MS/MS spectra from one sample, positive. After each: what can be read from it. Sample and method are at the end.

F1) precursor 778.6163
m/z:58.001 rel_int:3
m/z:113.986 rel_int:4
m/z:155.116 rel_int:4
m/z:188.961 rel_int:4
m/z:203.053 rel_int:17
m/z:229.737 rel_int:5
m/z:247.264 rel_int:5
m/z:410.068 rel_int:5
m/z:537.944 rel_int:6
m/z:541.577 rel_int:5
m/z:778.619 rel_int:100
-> C44H85NNaO8+; most likely C44H85NO8 as [M+Na]+. No structure assigned. Observed at 10.6 min.

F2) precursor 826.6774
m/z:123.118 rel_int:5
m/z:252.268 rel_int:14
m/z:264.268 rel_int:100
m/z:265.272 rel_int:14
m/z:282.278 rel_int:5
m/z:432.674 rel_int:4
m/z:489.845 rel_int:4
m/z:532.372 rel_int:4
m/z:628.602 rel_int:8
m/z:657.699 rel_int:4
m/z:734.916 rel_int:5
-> Likely the lipid HexCer 42:2;O3 (C48H91NO9, [M+H]+). (p = 0.87). Observed at 10.9 min.
Annotated peaks: 123.118: C9H15+; 252.268: C17H34N+; 264.268: C18H34N+; 282.278: C18H36NO+; 628.602: C42H78NO2+

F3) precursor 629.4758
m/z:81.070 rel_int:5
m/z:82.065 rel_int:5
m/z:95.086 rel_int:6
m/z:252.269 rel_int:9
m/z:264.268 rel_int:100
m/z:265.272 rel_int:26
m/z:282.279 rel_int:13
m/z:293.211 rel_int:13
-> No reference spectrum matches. No confident formula. Low-mass fragments fit 95.086 C7H11+, 82.065 C5H8N+. Observed at 11.4 min.

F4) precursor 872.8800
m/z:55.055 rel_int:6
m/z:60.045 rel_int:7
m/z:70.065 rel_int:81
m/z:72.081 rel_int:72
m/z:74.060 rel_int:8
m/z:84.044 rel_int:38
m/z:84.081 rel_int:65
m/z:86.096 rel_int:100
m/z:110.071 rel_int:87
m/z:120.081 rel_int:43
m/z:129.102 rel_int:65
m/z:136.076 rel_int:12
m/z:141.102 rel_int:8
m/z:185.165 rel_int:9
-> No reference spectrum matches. No confident formula. Low-mass fragments fit 141.102 C7H13N2O+, 136.076 C8H10NO+, 129.102 C6H13N2O+, 120.081 C8H10N+, 110.071 C5H8N3+, 86.096 C5H12N+, 84.081 C5H10N+, 84.044 C4H6NO+, 74.060 C3H8NO+, 72.081 C4H10N+, 70.065 C4H8N+, 60.045 C2H6NO+, 55.055 C4H7+. Observed at 12.0 min.

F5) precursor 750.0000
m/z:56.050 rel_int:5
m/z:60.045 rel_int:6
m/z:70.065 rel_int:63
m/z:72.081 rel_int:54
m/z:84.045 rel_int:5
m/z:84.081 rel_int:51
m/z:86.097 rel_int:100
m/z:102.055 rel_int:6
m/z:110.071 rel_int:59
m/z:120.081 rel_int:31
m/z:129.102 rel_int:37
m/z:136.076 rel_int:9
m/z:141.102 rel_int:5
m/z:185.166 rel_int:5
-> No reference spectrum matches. No confident formula. Low-mass fragments fit 141.102 C7H13N2O+, 136.076 C8H10NO+, 129.102 C6H13N2O+, 120.081 C8H10N+, 110.071 C5H8N3+, 102.055 C4H8NO2+, 86.097 C5H12N+, 84.081 C5H10N+, 84.045 C4H6NO+, 72.081 C4H10N+, 70.065 C4H8N+, 60.045 C2H6NO+. Observed at 12.0 min.

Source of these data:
Organism or sample type: Mus musculus
Instrument: Q Exactive
Preparation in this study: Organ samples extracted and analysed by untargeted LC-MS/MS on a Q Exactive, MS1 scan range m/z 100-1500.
Material: brain
Sex: female
Study: ABX 3D Mouse Plates 22-28
